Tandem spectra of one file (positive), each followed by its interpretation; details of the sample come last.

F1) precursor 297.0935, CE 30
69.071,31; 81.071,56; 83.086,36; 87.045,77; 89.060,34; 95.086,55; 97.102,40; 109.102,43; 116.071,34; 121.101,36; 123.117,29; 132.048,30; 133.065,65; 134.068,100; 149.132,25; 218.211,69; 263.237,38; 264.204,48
Small ions: 109.102 C8H13+, 97.102 C7H13+, 95.086 C7H11+, 89.060 C4H9O2+, 87.045 C4H7O2+, 83.086 C6H11+, 81.071 C6H9+. The spectrum may be mixed. Observed at 0.6 min.

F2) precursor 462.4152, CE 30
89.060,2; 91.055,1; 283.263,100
Best ion formula, uncertain: C26H56NO5+. Some main peaks are unassigned, so the spectrum may be mixed. Observed at 0.5 min.

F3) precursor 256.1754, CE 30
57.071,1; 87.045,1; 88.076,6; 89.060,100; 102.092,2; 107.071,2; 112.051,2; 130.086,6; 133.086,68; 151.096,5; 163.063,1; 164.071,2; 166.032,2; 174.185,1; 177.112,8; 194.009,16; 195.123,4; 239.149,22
Likely pentaethylene glycol, OCCOCCOCCOCCOCCO (C10H22O6, [M+NH4]+). Likely class: Organooxygen compounds. Confidence 0.89. Observed at 0.6 min.
Fragment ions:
- 239.149 = C10H23O6+ (loss of NH3)
- 195.123 = C8H19O5+ (*OCCOCCOCCOCCO)
- 177.112 = C8H17O4+ (*CCOCCOCCOCCO)
- 151.096 = C6H15O4+ (*OCCOCCOCCO)
- 133.086 = C6H13O3+ (*CCOCCOCCO)
- 89.060 = C4H9O2+ (*CCOCCO)
Ranked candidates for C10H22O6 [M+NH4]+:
- pentaethylene glycol, OCCOCCOCCOCCOCCO, p=0.89
- none of these, p=0.11

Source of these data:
Sample origin: Mus musculus
MS platform: Thermo Q Exactive HF-X Orbitrap
Study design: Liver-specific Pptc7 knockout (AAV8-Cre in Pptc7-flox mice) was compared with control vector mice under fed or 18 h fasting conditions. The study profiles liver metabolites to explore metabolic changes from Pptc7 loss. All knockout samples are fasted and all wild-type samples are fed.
Sample: material: Liver; method: HILIC positive mode; extract: acetonitrile/methanol/water 4/4/2; treatment: fed (control); genotype: wild type
Title: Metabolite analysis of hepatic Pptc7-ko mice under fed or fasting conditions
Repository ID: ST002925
